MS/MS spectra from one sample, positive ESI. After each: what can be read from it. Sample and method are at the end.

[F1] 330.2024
main peaks (20-100%): 105.0335 [C7H5O+], 149.0598 [C9H9O2+], 158.0822. other peaks (0-20%): 84.0452 [C4H6NO+], 86.0967 [C5H12N+], 130.0869 [C6H12NO2+], 142.0854 [C7H12NO2+], 150.0627, 163.0395 [C9H7O3+], 187.1083 [C8H15N2O3+], 199.1822, 217.1188 [C9H17N2O4+].
Which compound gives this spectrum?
Best ion formula, uncertain: C15H28N3O5+. Another ion of the same compound would help confirm this. Eluted at 65 s.

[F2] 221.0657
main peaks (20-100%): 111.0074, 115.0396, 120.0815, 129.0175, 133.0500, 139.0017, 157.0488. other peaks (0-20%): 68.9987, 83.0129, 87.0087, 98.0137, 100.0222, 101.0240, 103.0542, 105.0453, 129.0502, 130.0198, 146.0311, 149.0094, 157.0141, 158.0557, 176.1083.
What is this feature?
Losses from the precursor: CH2O2 + H2O to 157.0488. Fragments with one fitting formula: 115.0396 C5H7O3+, 105.0453 C6H5N2+, 83.0129 C4H3O2+. Formula: undetermined. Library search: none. Eluted at 42 s.

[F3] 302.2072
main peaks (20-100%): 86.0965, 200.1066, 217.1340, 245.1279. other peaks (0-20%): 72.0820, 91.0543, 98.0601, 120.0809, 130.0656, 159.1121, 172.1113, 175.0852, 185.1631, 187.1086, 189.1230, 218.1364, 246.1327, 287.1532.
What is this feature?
Best ion formula, uncertain: C14H28N3O4+. Eluted at 53 s.

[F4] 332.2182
main peaks (20-100%): 86.0972 [C5H12N+], 149.0595 [C9H9O2+]. other peaks (0-20%): 72.0823, 105.0335 [C7H5O+], 127.0869 [C6H11N2O+], 150.0631, 163.0388 [C9H7O3+], 185.1659, 217.1145, 219.1331 [C9H19N2O4+].
What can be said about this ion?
Ion C15H30N3O5+, likely [M+H]+ of C15H29N3O5; structure open. Eluted at 48 s.

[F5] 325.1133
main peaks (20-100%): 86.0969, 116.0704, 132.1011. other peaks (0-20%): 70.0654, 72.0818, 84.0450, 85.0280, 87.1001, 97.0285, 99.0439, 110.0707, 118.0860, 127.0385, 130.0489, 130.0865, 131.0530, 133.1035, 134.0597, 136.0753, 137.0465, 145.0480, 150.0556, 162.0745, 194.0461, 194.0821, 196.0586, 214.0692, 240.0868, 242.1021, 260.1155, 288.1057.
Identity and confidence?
Fragments with one fitting formula: 136.0753 C8H10NO+, 118.0860 C5H12NO2+, 116.0704 C5H10NO2+, 110.0707 C5H8N3+, 97.0285 C5H5O2+, 86.0969 C5H12N+, 85.0280 C4H5O2+. Commonly read as 86.0969 (leucine or isoleucine immonium), though other structures fit. Formula: undetermined. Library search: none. Eluted at 21 s.

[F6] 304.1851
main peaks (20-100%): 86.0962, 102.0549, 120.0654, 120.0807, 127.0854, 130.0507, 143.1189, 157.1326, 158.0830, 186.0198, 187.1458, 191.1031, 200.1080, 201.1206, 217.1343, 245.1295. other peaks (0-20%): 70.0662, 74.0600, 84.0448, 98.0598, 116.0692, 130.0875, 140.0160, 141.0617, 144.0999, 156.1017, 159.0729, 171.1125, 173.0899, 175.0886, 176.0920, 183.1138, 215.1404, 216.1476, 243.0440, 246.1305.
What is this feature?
Fragments with one fitting formula: 171.1125 C8H15N2O2+, 156.1017 C8H14NO2+, 120.0807 C8H10N+, 120.0654 C4H10NO3+, 102.0549 C4H8NO2+, 98.0598 C5H8NO+, 86.0962 C5H12N+, 84.0448 C4H6NO+, 74.0600 C3H8NO+. Commonly read as 120.0807 (phenylalanine immonium), 86.0962 (leucine or isoleucine immonium), 84.0448 (glutamate or glutamine fragment), though other structures fit. Formula: undetermined. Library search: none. Eluted at 33 s.

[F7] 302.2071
main peaks (20-100%): 86.0961 [C5H12N+], 187.1070 [C8H15N2O3+], 200.1078, 217.1331 [C13H17N2O+ (CH11NO3 lost)], 245.1288. other peaks (0-20%): 70.0654 [C4H8N+], 72.0812 [C4H10N+], 91.0543 [C7H7+], 98.0597 [C5H8NO+], 120.0812 [C8H10N+], 130.0671, 158.0959 [C11H12N+], 159.1126 [C7H15N2O2+], 172.1123 [C12H14N+], 175.0858, 185.1654 [C10H21N2O+], 186.1683, 188.1084, 189.1235, 203.1404, 213.1236 [C10H17N2O3+ (C4H11NO lost)], 218.1360, 230.1263, 246.1325, 287.1519.
What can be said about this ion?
Best ion formula, uncertain: C14H28N3O4+. Eluted at 45 s.

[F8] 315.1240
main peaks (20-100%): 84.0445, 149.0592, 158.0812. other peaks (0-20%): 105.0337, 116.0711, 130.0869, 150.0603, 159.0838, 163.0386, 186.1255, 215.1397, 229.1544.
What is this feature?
Best ion formula, uncertain: C18H19O5+. A better scan would help confirm this. Some main peaks are unassigned, so the spectrum may be mixed. Eluted at 65 s.

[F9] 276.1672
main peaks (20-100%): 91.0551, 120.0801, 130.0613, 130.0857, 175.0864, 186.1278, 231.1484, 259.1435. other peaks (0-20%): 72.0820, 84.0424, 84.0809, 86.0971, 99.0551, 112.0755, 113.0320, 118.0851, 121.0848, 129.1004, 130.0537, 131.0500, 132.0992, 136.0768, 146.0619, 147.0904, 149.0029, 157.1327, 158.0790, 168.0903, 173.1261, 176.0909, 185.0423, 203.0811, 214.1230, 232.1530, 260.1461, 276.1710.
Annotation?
Fragments with one fitting formula: 112.0755 C6H10NO+, 99.0551 C4H7N2O+, 84.0809 C5H10N+. Commonly read as 84.0809 (lysine or pipecolate immonium), though other structures fit. Formula: undetermined. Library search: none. Eluted at 37 s.

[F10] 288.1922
main peaks (20-100%): 72.0811 [C4H10N+], 84.0812 [C5H10N+], 86.0969 [C5H12N+], 173.1282 [C8H17N2O2+]. other peaks (0-20%): 70.0658 [C4H8N+], 84.0446 [C4H6NO+], 87.1012, 112.0215, 116.0701 [C5H10NO2+], 129.1020 [C6H13N2O+], 130.0492 [C5H8NO3+], 130.0862 [C6H12NO2+], 140.0147, 143.1185 [C7H15N2O+], 147.0005, 154.0515, 158.0790, 158.1160, 158.9943, 159.0755, 171.1512, 173.0926 [C7H13N2O3+], 175.1091, 175.1424, 183.1116, 185.1286 [C9H17N2O2+], 185.1661, 186.0213, 187.1434 [C9H19N2O2+], 189.1235 [C8H17N2O3+ (C5H9NO lost)], 191.0191, 195.1146, 213.1248, 215.0427, 215.1355, 243.0377.
What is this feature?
Best ion formula, uncertain: C13H26N3O4+. Eluted at 35 s.
Candidates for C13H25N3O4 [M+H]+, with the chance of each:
  0.07 Gly-Ile-Val, CCC(C)C(NC(=O)CN)C(=O)NC(C(=O)O)C(C)C
  0.06 Val-Gly-Ile, CCC(C)C(NC(=O)CNC(=O)C(N)C(C)C)C(=O)O
  0.05 Leu-Gly-Val, CC(C)CC(N)C(=O)NCC(=O)NC(C(=O)O)C(C)C
  0.03 Ile-Val-Gly, CCC(C)C(N)C(=O)NC(C(=O)NCC(=O)O)C(C)C
  0.79 other

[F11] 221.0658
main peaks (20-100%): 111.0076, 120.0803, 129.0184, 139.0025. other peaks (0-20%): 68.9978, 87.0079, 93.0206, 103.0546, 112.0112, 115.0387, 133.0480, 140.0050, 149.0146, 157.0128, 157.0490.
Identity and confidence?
Losses from the precursor: CH2O2 + H2O to 157.0490. Fragments with one fitting formula: 129.0184 C5H5O4+, 115.0387 C5H7O3+. Formula: undetermined. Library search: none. Eluted at 56 s.

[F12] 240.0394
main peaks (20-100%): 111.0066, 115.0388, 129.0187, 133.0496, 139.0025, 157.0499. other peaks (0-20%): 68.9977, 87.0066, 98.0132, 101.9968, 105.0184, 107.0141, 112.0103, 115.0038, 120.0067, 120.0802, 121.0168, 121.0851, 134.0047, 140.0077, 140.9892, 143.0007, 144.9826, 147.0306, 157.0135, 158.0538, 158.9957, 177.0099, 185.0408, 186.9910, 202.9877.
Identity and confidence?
Fragments with one fitting formula: 133.0496 C5H9O4+, 129.0187 C5H5O4+. Formula: undetermined. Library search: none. Eluted at 48 s.

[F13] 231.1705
main peaks (20-100%): 70.0664, 86.0965 [C5H12N+], 116.0698 [C5H10NO2+]. other peaks (0-20%): 69.0677, 72.0810 [C4H10N+], 87.1020, 134.0808 [C5H12NO3+ (C6H11N lost)], 186.9933.
Best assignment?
[M+H]+ of C11H22N2O3; a weak lead is H-Ile-Val-OH, CCC(C)C(N)C(=O)NC(C(=O)O)C(C)C or something close to it. Eluted at 45 s.
Candidates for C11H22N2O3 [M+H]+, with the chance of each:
  0.11 H-Ile-Val-OH, CCC(C)C(N)C(=O)NC(C(=O)O)C(C)C
  0.09 Leucylvaline, CC(C)CC(N)C(=O)NC(C(=O)O)C(C)C
  0.80 other

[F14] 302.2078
main peaks (20-100%): 86.0964 [C5H12N+], 120.0808 [C8H10N+], 185.1644 [C10H21N2O+], 187.1075 [C8H15N2O3+], 217.1327 [C13H17N2O+ (CH11NO3 lost)], 245.1285. other peaks (0-20%): 70.0658 [C4H8N+], 72.0670, 72.0818, 84.0815 [C5H10N+], 91.0550, 98.0608 [C5H8NO+], 112.0862, 114.0933, 130.0648 [C9H8N+], 142.0876, 142.1211, 158.0960 [C11H12N+], 159.1130 [C7H15N2O2+], 166.0835, 172.0770, 172.1115 [C12H14N+], 175.0648, 175.0866, 187.1419, 189.1214, 191.1002, 195.1146, 199.1259, 200.1055, 203.1376, 213.1234 [C10H17N2O3+ (C4H11NO lost)], 218.1407, 245.0832, 246.1315, 287.1430.
Best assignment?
Best ion formula, uncertain: C14H28N3O4+. Eluted at 44 s.

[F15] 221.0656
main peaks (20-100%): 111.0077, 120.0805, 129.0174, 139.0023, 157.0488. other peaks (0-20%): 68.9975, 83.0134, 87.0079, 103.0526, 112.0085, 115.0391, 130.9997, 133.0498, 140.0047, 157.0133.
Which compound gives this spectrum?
Losses from the precursor: CH2O2 + H2O to 157.0488. Fragments with one fitting formula: 133.0498 C5H9O4+, 115.0391 C5H7O3+, 87.0079 C3H3O3+. Formula: undetermined. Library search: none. Eluted at 43 s.

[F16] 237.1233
main peaks (20-100%): 120.0807 [C8H10N+]. other peaks (0-20%): 103.0535 [C8H7+], 107.0460, 111.0065, 119.0722, 121.0850, 129.0156, 131.0502, 139.0013, 157.0147, 157.0479, 166.0871 [C9H12NO2+ (C3H5NO lost)], 177.0104.
What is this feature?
Best ion formula, uncertain: C12H17N2O3+. A better scan would help confirm this. Eluted at 58 s.
Candidates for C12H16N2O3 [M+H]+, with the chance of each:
  0.14 Ala-phe, CC(N)C(=O)NC(Cc1ccccc1)C(=O)O
  0.11 beta-Ala-Phe, NCCC(=O)NC(Cc1ccccc1)C(=O)O
  0.75 other

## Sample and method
Source given for the study: food metagenome
MS platform: maXis
Sample: material: beverage; method: C18 reverse phase, positive ESI, maXis Impact HD; extract: ethanol-water
Dataset: GFOP - Food - Plate1-26;28
Keywords: Food, Global FoodOmics, GFOP, Beverage
Accession: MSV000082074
